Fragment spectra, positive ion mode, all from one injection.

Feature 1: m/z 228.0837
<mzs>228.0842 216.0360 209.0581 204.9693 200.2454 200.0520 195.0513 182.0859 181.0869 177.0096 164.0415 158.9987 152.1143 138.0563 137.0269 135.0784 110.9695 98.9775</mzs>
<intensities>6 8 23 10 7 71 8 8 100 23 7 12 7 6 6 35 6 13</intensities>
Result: Mass differences fit C2H4 to 200.0520. tR 5.3 min.

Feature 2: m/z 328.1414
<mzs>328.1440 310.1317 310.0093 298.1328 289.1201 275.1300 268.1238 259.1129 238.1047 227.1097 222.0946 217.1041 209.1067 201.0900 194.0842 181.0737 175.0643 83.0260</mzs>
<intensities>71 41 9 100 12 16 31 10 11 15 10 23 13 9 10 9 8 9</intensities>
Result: Mass differences fit H2O to 310.1317. tR 6.5 min.

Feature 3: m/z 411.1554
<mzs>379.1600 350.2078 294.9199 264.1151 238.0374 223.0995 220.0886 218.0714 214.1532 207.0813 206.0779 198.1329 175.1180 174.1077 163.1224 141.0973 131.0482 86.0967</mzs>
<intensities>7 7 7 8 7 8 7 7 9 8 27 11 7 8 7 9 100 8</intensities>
<assignment>"" "" "" "" "" "" "" "" "" "" "" "" "" "" "C10H15N2+" "" "C9H7O+" "C5H12N+"</assignment>
Result: Best ion formula, uncertain: C22H23N2O6+. Another ion of the same compound would help confirm this. tR 4.2 min.

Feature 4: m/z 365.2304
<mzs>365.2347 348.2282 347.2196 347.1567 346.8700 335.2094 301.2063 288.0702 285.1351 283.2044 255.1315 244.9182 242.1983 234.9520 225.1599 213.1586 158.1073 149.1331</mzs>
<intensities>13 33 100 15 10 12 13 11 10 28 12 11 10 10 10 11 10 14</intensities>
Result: Candidate ion formulas, none certain: C16H33N2O7+, score 0.12. Mass differences fit H2O to 347.2196. tR 5.8 min.

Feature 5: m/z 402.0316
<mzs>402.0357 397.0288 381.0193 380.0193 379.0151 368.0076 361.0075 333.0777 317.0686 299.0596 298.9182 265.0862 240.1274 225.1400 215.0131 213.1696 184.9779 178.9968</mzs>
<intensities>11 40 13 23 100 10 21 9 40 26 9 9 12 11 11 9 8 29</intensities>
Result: Not annotated. tR 4.6 min.

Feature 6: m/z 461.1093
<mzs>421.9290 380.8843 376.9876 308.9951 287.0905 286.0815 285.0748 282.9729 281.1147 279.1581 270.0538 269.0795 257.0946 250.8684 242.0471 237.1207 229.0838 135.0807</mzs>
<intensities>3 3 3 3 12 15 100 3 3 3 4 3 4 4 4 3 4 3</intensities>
<assignment>"" "" "" "" "C16H15O5+" "" "C16H13O5+" "" "" "" "" "" "" "" "" "" "" ""</assignment>
Result: C22H21O11+; most likely C22H20O11 as [M+H]+. No structure assigned. Class: Flavonoids. tR 5.3 min.

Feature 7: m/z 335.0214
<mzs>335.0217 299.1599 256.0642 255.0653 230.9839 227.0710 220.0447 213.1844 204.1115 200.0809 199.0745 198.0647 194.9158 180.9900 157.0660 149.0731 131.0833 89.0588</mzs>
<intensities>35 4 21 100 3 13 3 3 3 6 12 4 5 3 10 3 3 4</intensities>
<assignment>"C15H11O7S+ precursor" "" "" "C15H11O4+ (SO3 lost)" "" "C14H11O3+" "" "" "" "" "C13H11O2+" "" "" "" "C11H9O+" "" "" ""</assignment>
Result: Best ion formula, uncertain: C15H11O7S+. tR 4.3 min.

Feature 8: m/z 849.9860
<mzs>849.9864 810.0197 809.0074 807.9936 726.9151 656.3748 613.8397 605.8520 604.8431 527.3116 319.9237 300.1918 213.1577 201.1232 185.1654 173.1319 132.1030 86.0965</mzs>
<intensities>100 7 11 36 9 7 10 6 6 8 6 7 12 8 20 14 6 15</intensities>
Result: Unknown. tR 5.1 min.

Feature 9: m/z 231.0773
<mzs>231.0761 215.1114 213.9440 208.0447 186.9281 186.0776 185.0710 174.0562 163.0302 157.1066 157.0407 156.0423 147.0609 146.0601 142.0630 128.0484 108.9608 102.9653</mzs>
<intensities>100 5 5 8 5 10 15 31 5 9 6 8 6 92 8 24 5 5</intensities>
<assignment>"C12H11N2O3+ precursor" "" "" "" "" "C11H10N2O+•" "C11H9N2O+ (CH2O2 lost)" "C10H8NO2+ (C2H3NO lost)" "" "" "C9H5N2O+ (C3H6O2 lost)" "" "" "C9H8NO+ (C3H3NO2 lost)" "" "" "" ""</assignment>
Result: C12H11N2O3+; most likely C12H10N2O3 as [M+H]+. No structure assigned. This scan alone may not settle the call. tR 4.6 min.

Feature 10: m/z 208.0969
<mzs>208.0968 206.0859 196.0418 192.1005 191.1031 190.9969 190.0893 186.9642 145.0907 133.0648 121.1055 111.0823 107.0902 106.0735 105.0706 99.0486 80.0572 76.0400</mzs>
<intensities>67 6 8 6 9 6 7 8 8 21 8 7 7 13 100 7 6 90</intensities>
<assignment>"C11H14NO3+ precursor" "" "" "" "" "" "" "" "" "C9H9O+ (C2H5NO2 lost)" "" "" "" "" "C8H9+" "" "" "C2H6NO2+"</assignment>
Result: Likely N-acetylphenylalanine, CC(=O)NC(Cc1ccccc1)C(=O)O (C11H13NO3, [M+H]+). Class: Carboxylic acids and derivatives. This scan alone may not settle the call. tR 3.9 min.
Candidates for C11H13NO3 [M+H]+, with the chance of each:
- N-acetylphenylalanine, CC(=O)NC(Cc1ccccc1)C(=O)O (0.86)
- other (0.14)

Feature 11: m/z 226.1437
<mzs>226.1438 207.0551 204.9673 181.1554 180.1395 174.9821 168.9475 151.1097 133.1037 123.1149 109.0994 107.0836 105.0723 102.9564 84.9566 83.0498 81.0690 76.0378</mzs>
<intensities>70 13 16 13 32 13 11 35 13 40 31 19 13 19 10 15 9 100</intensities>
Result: C12H20NO3+; most likely C12H19NO3 as [M+H]+. No structure assigned. Much of the strong signal is not assigned to this ion. tR 5.7 min.

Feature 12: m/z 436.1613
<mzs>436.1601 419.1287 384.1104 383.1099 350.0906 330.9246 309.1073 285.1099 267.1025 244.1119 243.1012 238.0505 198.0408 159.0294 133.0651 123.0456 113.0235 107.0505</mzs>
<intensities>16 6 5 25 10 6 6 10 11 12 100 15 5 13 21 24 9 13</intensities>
<assignment>"C21H26NO9+ precursor" "" "" "" "" "" "" "" "C17H15O3+" "C18H14N+" "C15H15O3+" "C14H8NO3+" "C8H8NO5+" "C6H7O5+" "C9H9O+" "" "C5H5O3+" "C7H7O+"</assignment>
Result: C21H26NO9+; most likely C21H22O9 as [M+NH4]+. No structure assigned. tR 4.4 min.
Candidates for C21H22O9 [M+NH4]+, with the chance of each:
- Equol 7-O-glucuronide, O=C(O)C1OC(Oc2ccc3c(c2)OCC(c2ccc(O)cc2)C3)C(O)C(O)C1O (0.29)
- other (0.71)

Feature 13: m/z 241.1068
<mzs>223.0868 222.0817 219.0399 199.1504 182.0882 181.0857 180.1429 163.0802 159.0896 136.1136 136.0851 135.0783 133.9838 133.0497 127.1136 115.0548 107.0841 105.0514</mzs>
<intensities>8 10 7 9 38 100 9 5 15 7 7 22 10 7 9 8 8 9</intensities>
<assignment>"" "" "" "" "" "C10H13O3+ (C2H4O2 lost)" "" "" "" "" "" "" "" "C5H9O4+" "" "C9H7+" "" ""</assignment>
Result: Best ion formula, uncertain: C12H17O5+. tR 5.0 min.
Candidates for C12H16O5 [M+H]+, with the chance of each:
- CMPF, CCCc1oc(CCC(=O)O)c(C(=O)O)c1C (0.23)
- CC(=O)OCC12CCC(O1)C1(C)C(=O)OCC21 (0.08)
- CC(=O)OCC12CCC(O1)C1COC(=O)C12C (0.03)
- other (0.66)

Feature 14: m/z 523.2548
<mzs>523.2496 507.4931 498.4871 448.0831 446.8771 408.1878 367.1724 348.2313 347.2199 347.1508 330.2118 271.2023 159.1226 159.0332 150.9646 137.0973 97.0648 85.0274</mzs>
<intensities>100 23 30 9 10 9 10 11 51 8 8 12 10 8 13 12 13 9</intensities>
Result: Mass differences fit C6H8O6 to 347.2199. tR 5.5 min.

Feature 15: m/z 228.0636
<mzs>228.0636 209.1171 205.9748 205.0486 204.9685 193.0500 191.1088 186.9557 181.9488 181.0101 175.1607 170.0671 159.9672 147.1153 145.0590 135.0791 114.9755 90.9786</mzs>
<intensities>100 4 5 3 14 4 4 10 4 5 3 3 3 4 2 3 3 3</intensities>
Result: Best ion formula, uncertain: C11H11NNaO3+. Another ion of the same compound would help confirm this. tR 4.2 min.

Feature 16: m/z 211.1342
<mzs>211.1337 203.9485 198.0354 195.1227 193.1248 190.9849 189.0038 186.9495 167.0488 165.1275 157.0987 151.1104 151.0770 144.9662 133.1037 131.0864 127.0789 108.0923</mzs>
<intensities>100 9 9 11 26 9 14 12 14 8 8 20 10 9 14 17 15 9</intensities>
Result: C12H19O3+; most likely C12H18O3 as [M+H]+. No structure assigned. tR 3.9 min.

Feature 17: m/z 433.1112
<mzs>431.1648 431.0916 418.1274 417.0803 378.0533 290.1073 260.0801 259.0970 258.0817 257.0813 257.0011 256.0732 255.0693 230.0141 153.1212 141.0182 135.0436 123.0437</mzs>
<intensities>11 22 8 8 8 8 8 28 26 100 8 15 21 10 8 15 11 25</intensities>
<assignment>"" "" "" "C20H17O10+ (CH4 lost)" "" "" "" "C15H15O4+" "" "C15H13O4+" "" "C15H12O4+•" "" "" "" "C6H5O4+" "C8H7O2+" "C7H7O2+"</assignment>
Result: Best ion formula, uncertain: C21H21O10+. This scan alone may not settle the call. tR 4.1 min.

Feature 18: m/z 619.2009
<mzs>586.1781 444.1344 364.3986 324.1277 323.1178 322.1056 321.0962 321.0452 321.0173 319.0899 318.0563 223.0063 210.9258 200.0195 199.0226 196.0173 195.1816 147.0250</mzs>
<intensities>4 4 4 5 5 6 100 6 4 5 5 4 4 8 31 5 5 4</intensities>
<assignment>"" "" "" "" "" "" "" "" "" "C9H19O12+" "" "" "" "" "" "" "" ""</assignment>
Result: Best ion formula, uncertain: C28H36NaO14+. tR 4.3 min.

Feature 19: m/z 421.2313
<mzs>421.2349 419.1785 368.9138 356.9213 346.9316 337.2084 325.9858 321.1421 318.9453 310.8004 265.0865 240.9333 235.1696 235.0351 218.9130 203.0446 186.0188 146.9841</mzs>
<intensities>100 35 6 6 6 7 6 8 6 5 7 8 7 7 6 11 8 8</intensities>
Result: Best ion formula, uncertain: C18H39NaO7P+. tR 8.5 min.

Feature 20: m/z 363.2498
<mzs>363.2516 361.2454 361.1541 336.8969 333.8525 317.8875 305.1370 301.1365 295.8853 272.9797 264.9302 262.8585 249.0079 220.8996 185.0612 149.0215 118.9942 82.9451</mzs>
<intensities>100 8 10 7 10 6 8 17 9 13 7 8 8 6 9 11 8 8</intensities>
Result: Best ion formula, uncertain: C20H36NaO4+. Another ion of the same compound would help confirm this. tR 9.4 min.

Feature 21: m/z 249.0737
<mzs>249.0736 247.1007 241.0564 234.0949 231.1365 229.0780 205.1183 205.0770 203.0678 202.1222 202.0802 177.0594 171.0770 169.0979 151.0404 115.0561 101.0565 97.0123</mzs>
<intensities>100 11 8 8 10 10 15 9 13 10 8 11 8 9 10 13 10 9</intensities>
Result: Best ion formula, uncertain: C11H14NaO5+. Another ion of the same compound would help confirm this. tR 4.5 min.

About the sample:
Instrument: maXis
Sample: run type: pooled QC
Dataset: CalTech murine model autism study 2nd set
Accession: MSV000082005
